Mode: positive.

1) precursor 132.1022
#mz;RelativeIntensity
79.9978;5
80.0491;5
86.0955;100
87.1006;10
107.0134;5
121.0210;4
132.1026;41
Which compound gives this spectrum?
[M+H]+ of C6H13NO2; a weak lead is Leucine, CC(C)CC(N)C(=O)O or something close to it. Class: Carboxylic acids and derivatives. tR 8.5 min.
Annotated peaks: m/z 80.0491 C5H6N+ (CH8O2 lost) | m/z 86.0955 C5H12N+ (CH2O2 lost) | m/z 132.1026 C6H14NO2+ precursor
Ranked candidates for C6H13NO2 [M+H]+: Leucine, CC(C)CC(N)C(=O)O (51%) | Isoleucine, CCC(C)C(N)C(=O)O (7%) | something else (42%)

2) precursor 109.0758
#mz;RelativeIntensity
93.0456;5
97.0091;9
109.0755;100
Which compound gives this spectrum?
Tentative composition C6H9N2+. This scan alone may not settle the call. tR 8.6 min.

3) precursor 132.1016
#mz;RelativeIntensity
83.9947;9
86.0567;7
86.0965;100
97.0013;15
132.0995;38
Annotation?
Likely formula C6H13NO2 ([M+H]+, ion C6H14NO2+). Class: Carboxylic acids and derivatives. tR 8.5 min.
Annotated peaks: m/z 86.0965 C5H12N+ (CH2O2 lost)
Ranked candidates for C6H13NO2 [M+H]+: Leucine, CC(C)CC(N)C(=O)O (14%) | Isoleucine, CCC(C)C(N)C(=O)O (3%) | something else (83%)

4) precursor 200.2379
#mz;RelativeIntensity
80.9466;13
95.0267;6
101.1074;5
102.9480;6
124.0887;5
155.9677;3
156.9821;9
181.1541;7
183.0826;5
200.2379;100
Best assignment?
Ion formula C13H30N+; adduct and structure open. tR 8.0 min.

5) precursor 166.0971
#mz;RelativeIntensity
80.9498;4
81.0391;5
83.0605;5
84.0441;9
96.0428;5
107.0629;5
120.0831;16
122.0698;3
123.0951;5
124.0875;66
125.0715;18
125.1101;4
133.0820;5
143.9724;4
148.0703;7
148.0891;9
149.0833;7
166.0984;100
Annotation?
Tentative composition C8H12N3O+. This scan alone may not settle the call. tR 7.7 min.
Annotated peaks: m/z 83.0605 C4H7N2+ (C4H5NO lost) | m/z 84.0441 C4H6NO+ (C4H6N2 lost) | m/z 124.0875 C6H10N3+ (C2H2O lost) | m/z 125.0715 C6H9N2O+ (C2H3N lost) | m/z 166.0984 C8H12N3O+ precursor

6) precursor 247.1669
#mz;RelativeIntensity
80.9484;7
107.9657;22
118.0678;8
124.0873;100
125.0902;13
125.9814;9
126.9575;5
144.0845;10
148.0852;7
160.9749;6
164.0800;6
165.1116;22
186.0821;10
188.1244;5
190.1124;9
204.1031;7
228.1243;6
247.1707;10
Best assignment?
Ion formula C12H19N6+; adduct and structure open. This scan alone may not settle the call. tR 9.1 min.
Annotated peaks: m/z 124.0873 C6H10N3+

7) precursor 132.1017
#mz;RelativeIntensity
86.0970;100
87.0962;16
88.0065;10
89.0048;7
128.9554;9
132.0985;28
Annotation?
Likely formula C6H13NO2 ([M+H]+, ion C6H14NO2+). Class: Carboxylic acids and derivatives. tR 8.0 min.
Annotated peaks: m/z 86.0970 C5H12N+ (CH2O2 lost)
Ranked candidates for C6H13NO2 [M+H]+: Leucine, CC(C)CC(N)C(=O)O (34%) | something else (66%)

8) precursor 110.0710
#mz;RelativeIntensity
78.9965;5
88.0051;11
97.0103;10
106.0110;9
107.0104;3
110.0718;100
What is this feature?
Likely formula C5H7N3 ([M+H]+, ion C5H8N3+). tR 8.3 min.

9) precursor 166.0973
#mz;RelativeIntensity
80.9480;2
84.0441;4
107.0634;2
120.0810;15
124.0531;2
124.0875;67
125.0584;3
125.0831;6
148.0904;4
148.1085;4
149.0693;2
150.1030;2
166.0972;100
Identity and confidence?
Likely formula C8H11N3O ([M+H]+, ion C8H12N3O+). tR 8.8 min.
Annotated peaks: m/z 84.0441 C4H6NO+ (C4H6N2 lost) | m/z 124.0875 C6H10N3+ (C2H2O lost) | m/z 166.0972 C8H12N3O+ precursor

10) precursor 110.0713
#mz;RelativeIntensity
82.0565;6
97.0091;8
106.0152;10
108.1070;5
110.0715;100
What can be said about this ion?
Likely formula C5H7N3 ([M+H]+, ion C5H8N3+). tR 8.2 min.

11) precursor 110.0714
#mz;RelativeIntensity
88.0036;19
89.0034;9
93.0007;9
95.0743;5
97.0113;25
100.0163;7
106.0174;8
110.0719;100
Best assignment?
Ion formula C5H8N3+; adduct and structure open. This scan alone may not settle the call. tR 8.3 min.

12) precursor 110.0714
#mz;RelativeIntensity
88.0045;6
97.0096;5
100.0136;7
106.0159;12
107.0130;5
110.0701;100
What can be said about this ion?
Ion formula C5H8N3+; adduct and structure open. This scan alone may not settle the call. tR 8.3 min.

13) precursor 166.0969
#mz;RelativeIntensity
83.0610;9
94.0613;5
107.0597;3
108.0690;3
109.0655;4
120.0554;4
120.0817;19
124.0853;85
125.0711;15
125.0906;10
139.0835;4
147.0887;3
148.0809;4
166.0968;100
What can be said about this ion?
Tentative composition C8H12N3O+. This scan alone may not settle the call. tR 7.7 min.

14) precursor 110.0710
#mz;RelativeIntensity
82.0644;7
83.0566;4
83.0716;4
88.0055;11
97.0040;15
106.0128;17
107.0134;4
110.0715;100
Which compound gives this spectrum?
Tentative composition C5H8N3+. This scan alone may not settle the call. tR 8.9 min.

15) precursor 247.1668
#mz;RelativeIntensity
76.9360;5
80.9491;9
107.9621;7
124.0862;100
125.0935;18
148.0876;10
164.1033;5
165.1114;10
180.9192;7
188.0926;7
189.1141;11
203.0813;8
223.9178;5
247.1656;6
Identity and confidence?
Tentative composition C12H19N6+. tR 8.5 min.
Annotated peaks: m/z 124.0862 C6H10N3+ | m/z 148.0876 C8H10N3+ (C4H9N3 lost) | m/z 188.0926 C9H10N5+ (C3H9N lost) | m/z 189.1141 C10H13N4+ (C2H6N2 lost) | m/z 247.1656 C12H19N6+ precursor

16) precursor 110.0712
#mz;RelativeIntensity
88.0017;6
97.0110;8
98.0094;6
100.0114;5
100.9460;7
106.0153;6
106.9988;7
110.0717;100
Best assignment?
Tentative composition C5H8N3+. tR 8.3 min.

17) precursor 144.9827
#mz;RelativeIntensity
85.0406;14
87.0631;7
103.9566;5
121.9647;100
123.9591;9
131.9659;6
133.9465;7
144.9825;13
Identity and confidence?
Reads as inorganic or metal-containing ion. tR 9.2 min.

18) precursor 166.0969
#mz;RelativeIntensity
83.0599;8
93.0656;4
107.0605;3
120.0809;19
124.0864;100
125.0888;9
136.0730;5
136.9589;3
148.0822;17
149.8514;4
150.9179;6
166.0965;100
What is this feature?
Likely formula C8H11N3O ([M+H]+, ion C8H12N3O+). tR 7.7 min.
Annotated peaks: m/z 83.0599 C4H7N2+ (C4H5NO lost) | m/z 124.0864 C6H10N3+ (C2H2O lost) | m/z 166.0965 C8H12N3O+ precursor
Ranked candidates for C8H11N3O [M+H]+: N-(2,4-diaminophenyl)acetamide, CC(=O)Nc1ccc(N)cc1N (5%) | CC(=O)Nc1nc(N)ccc1C (in silico) (3%) | CC(=O)Nc1ccc(C)c(N)n1 (in silico) (3%) | CC(=O)Nc1cc(C)cc(N)n1 (in silico) (3%) | something else (86%)

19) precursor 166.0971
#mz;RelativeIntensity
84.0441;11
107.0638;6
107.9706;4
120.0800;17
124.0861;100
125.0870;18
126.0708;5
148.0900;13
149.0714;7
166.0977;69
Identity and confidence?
Likely formula C8H11N3O ([M+H]+, ion C8H12N3O+). tR 8.3 min.
Annotated peaks: m/z 84.0441 C4H6NO+ (C4H6N2 lost) | m/z 124.0861 C6H10N3+ (C2H2O lost) | m/z 149.0714 C8H9N2O+ (NH3 lost) | m/z 166.0977 C8H12N3O+ precursor
Ranked candidates for C8H11N3O [M+H]+: N-(2,5-dimethylpyrimidin-4-yl)acetamide, CC(=O)Nc1nc(C)ncc1C (in silico) (9%) | CC(=O)Nc1cnc(C)nc1C (in silico) (4%) | CC(=O)Nc1nc(C)cnc1C (in silico) (4%) | something else (83%)

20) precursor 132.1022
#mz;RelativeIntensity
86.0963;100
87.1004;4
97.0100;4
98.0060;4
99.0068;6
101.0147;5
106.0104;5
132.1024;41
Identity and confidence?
Likely formula C6H13NO2 ([M+H]+, ion C6H14NO2+). Class: Carboxylic acids and derivatives. This scan alone may not settle the call. tR 8.0 min.
Annotated peaks: m/z 86.0963 C5H12N+ (CH2O2 lost) | m/z 132.1024 C6H14NO2+ precursor
Ranked candidates for C6H13NO2 [M+H]+: Leucine, CC(C)CC(N)C(=O)O (47%) | Isoleucine, CCC(C)C(N)C(=O)O (6%) | something else (47%)

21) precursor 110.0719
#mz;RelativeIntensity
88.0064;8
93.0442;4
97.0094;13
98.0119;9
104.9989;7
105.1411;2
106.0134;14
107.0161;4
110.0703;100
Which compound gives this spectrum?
Likely formula C5H7N3 ([M+H]+, ion C5H8N3+). tR 8.3 min.

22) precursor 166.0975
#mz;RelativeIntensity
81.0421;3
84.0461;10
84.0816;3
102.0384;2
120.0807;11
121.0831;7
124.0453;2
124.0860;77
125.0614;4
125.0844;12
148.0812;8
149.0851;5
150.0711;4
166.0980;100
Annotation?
Likely formula C8H11N3O ([M+H]+, ion C8H12N3O+). This scan alone may not settle the call. tR 8.2 min.
Annotated peaks: m/z 124.0860 C6H10N3+ (C2H2O lost) | m/z 166.0980 C8H12N3O+ precursor
Ranked candidates for C8H11N3O [M+H]+: N-(2,5-dimethylpyrimidin-4-yl)acetamide, CC(=O)Nc1nc(C)ncc1C (in silico) (7%) | N-(4,6-dimethylpyrimidin-2-yl)acetamide, CC(=O)Nc1nc(C)cc(C)n1 (3%) | something else (90%)

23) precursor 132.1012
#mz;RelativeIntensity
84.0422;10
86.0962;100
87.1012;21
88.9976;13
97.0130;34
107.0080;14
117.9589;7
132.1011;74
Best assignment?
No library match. Formula: undetermined. Precursor loses CH2O2 to 86.0962. By mass alone: 86.0962 C5H12N+. Often a marker: 86.0962 (leucine or isoleucine immonium); isomers are possible. tR 8.0 min.

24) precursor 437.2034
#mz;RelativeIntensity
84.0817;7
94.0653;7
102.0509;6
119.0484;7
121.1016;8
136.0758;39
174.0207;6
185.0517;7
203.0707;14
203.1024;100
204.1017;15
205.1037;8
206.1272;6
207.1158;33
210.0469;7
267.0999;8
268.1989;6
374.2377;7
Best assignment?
Likely formula C20H28N4O7 ([M+H]+, ion C20H29N4O7+). This scan alone may not settle the call. tR 9.0 min.
Annotated peaks: m/z 94.0653 C6H8N+ | m/z 119.0484 C8H7O+ | m/z 121.1016 C9H13+ | m/z 136.0758 C8H10NO+ | m/z 203.0707 C12H11O3+ | m/z 203.1024 C8H15N2O4+ | m/z 204.1017 C12H14NO2+ | m/z 206.1272 C11H16N3O+ | m/z 207.1158 C16H15+ | m/z 267.0999 C17H15O3+
Ranked candidates for C20H28N4O7 [M+H]+: CC(N)C(=O)NC(Cc1ccc(O)cc1)C(=O)N1CCCC1C(=O)NC(CO)C(=O)O (in silico) (17%) | something else (83%)

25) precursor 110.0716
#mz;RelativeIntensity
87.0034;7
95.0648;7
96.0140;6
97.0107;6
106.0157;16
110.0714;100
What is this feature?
Likely formula C5H7N3 ([M+H]+, ion C5H8N3+). tR 8.9 min.

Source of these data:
Source: Escherichia coli
MS platform: maXis 4G
Preparation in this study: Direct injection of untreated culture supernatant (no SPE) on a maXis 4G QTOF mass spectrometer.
Sample: method: direct injection, maXis 4G; setting: American Gut bloom isolates; extract: untreated, no SPE; material: culture supernatant
Study: AMG Bloom Attack untreated supernatant
